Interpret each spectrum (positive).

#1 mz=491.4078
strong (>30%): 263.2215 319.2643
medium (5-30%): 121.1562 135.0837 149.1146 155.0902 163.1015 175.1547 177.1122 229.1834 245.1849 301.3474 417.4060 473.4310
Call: Ion formula probably C31H55O4+. RT = 24.7 min

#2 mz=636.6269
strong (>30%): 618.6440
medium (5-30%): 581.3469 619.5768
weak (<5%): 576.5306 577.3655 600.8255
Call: Ion formula probably C41H82NO3+. Much of the strong signal is not assigned to this ion. RT = 25.0 min

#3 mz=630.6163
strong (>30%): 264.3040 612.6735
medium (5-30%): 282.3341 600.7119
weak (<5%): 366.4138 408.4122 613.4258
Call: Composition C42H80NO2+; not identified further. This scan alone may not settle the call. Much of the strong signal is not assigned to this ion. RT = 24.5 min

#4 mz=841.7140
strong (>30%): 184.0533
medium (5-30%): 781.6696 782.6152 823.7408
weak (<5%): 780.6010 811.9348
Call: Ion formula probably C49H98N2O6P+. This scan alone may not settle the call. RT = 24.2 min

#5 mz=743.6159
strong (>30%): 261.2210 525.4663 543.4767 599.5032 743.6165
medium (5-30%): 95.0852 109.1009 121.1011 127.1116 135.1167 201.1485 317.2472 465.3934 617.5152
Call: Peaks explained: 599.5032 C39H67O4+, 543.4767 C36H63O3+, 525.4663 C36H61O2+, 261.2210 C18H29O+. Ion C47H83O6+, likely [M+H]+ of C47H82O6; structure open. RT = 25.0 min

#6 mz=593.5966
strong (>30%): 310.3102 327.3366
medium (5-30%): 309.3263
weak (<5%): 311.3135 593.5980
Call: Assigned ions: 327.3366 C20H43N2O+, 310.3102 C20H40NO+, 309.3263 C20H41N2+. Likely CCCCCCCCCCCCCCCCCC(=O)NCCNC(=O)CCCCCCCCCCCCCCCCC or a close isomer (C38H76N2O2, [M+H]+). RT = 23.9 min.
Candidates for C38H76N2O2 [M+H]+, with the chance of each: CCCCCCCCCCCCCCCCCC(=O)NCCNC(=O)CCCCCCCCCCCCCCCCC (0.75); not listed (0.25)

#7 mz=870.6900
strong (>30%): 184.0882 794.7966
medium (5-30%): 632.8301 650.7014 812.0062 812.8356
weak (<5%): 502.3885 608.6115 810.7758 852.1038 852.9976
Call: A weak lead: PC 42:2, C50H96NO8P, [M+H]+. This scan alone may not settle the call. RT = 24.4 min

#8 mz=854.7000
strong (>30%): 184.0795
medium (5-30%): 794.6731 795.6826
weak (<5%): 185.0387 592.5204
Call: Ion formula probably C50H97NO7P+. Much of the strong signal is not assigned to this ion. RT = 24.1 min

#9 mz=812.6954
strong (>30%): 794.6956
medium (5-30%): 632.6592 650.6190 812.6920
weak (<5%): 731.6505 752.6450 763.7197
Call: Composition C48H94NO8+; not identified further. RT = 24.5 min

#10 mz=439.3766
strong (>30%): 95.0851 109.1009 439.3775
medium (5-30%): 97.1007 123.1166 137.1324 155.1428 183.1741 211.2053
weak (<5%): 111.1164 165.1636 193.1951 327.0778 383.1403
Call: Assigned ions: 211.2053 C14H27O+, 183.1741 C12H23O+, 155.1428 C10H19O+, 123.1166 C9H15+, 109.1009 C8H13+, 95.0851 C7H11+. Ion formula probably C27H51O4+. RT = 24.4 min

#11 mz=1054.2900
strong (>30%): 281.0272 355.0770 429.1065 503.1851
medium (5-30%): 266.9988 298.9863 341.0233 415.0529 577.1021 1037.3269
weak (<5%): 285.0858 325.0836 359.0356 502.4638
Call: Likely siloxane background ion. This scan alone may not settle the call. RT = 25.1 min

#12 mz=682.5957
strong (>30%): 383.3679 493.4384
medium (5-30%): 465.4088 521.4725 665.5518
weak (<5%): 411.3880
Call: Composition C41H80NO6+; not identified further. This scan alone may not settle the call. RT = 24.5 min

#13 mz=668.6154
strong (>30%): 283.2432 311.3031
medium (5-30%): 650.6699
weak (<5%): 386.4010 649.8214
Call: Composition C41H82NO5+; not identified further. This scan alone may not settle the call. RT = 23.9 min

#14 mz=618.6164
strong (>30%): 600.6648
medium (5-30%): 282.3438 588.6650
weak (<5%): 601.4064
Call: Likely inorganic or metal-containing ion. RT = 24.9 min

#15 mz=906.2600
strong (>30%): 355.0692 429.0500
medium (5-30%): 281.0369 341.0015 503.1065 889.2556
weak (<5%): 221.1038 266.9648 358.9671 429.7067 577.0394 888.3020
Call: Likely siloxane background ion. This scan alone may not settle the call. RT = 24.2 min

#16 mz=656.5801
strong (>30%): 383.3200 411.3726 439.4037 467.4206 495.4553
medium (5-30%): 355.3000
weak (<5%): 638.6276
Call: Ion formula probably C39H78NO6+. RT = 24.5 min

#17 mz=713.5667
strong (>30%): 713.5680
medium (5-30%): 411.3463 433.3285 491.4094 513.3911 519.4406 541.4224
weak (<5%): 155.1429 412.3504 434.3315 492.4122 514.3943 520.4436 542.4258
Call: Ion formula probably C43H78NaO6+. RT = 24.6 min

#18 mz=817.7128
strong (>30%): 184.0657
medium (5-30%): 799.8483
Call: Ion formula probably C47H98N2O6P+. This scan alone may not settle the call. RT = 24.6 min

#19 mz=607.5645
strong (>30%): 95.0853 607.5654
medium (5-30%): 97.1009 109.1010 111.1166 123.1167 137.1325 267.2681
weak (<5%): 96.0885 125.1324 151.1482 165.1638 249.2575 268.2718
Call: Main product ions: 109.1010 C8H13+, 95.0853 C7H11+. Composition C39H75O4+; not identified further. RT = 25.1 min

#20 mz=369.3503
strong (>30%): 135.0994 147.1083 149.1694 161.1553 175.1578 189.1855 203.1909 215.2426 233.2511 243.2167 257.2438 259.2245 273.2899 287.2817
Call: Ion formula probably C27H45+. This scan alone may not settle the call. Much of the strong signal is not assigned to this ion. RT = 24.0 min

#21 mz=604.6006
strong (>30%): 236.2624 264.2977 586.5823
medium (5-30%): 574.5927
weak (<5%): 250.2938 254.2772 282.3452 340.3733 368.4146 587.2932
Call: Ion formula probably C40H78NO2+. RT = 24.6 min

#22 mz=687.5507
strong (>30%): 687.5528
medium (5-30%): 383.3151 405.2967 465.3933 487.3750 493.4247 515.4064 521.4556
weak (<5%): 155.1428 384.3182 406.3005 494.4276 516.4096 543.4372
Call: Peaks explained: 515.4064 C31H56NaO4+, 493.4247 C31H57O4+, 405.2967 C23H42NaO4+, 383.3151 C23H43O4+. Ion formula probably C41H76NaO6+. RT = 24.5 min

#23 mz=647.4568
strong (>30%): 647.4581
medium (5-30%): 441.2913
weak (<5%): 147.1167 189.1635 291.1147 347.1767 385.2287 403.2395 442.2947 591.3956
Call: Losses from the precursor: C4H8 to 591.3956. Assigned ions: 591.3956 C38H56O3P+, 403.2395 C24H36O3P+, 347.1767 C20H28O3P+. [M+H]+ of C42H63O3P; best candidate, uncertain: Irgafos 168, CC(C)(C)c1ccc(OP(Oc2ccc(C(C)(C)C)cc2C(C)(C)C)Oc2ccc(C(C)(C)C)cc2C(C)(C)C)c(C(C)(C)C)c1. Likely class: Benzene and substituted derivatives. RT = 24.7 min.
Candidates for C42H63O3P [M+H]+, with the chance of each: Irgafos 168, CC(C)(C)c1ccc(OP(Oc2ccc(C(C)(C)C)cc2C(C)(C)C)Oc2ccc(C(C)(C)C)cc2C(C)(C)C)c(C(C)(C)C)c1 (0.61); tris(3,5-ditert-butylphenyl) phosphite, CC(C)(C)c1cc(OP(Oc2cc(C(C)(C)C)cc(C(C)(C)C)c2)Oc2cc(C(C)(C)C)cc(C(C)(C)C)c2)cc(C(C)(C)C)c1 (0.07); not listed (0.32)

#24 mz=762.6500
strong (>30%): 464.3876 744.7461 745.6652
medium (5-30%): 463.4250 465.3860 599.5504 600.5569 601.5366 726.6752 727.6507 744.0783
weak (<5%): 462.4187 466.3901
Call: Ion formula probably C47H86NO6+. What was isolated is the M+2 isotope of that ion. RT = 24.9 min

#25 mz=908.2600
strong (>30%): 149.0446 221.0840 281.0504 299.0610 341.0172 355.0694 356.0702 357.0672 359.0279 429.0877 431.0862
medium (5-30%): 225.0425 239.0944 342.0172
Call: Fragments with one fitting formula: 149.0446 C5H9O5+. Formula: undetermined. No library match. RT = 24.2 min

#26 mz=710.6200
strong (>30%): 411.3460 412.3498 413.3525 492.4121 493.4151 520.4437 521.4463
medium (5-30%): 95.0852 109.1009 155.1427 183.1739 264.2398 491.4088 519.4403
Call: Fragments with one fitting formula: 155.1427 C10H19O+, 109.1009 C8H13+, 95.0852 C7H11+. Formula: undetermined. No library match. RT = 24.6 min

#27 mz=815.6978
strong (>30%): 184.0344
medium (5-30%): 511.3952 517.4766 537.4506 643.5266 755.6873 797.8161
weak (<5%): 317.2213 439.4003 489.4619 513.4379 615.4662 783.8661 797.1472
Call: Ion formula probably C47H96N2O6P+. RT = 24.8 min

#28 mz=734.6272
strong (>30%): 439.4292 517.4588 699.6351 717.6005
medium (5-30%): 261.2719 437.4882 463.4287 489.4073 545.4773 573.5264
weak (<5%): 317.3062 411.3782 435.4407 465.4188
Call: Losses from the precursor: NH3 to 717.6005. Ion formula probably C45H84NO6+. RT = 24.8 min

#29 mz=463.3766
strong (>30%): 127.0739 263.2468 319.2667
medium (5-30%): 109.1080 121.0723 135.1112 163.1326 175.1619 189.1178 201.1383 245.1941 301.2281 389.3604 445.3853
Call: Composition C29H51O4+; not identified further. This scan alone may not settle the call. RT = 24.9 min

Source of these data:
Source: Homo sapiens
Mass spectrometer: LTQ Velos ETD
This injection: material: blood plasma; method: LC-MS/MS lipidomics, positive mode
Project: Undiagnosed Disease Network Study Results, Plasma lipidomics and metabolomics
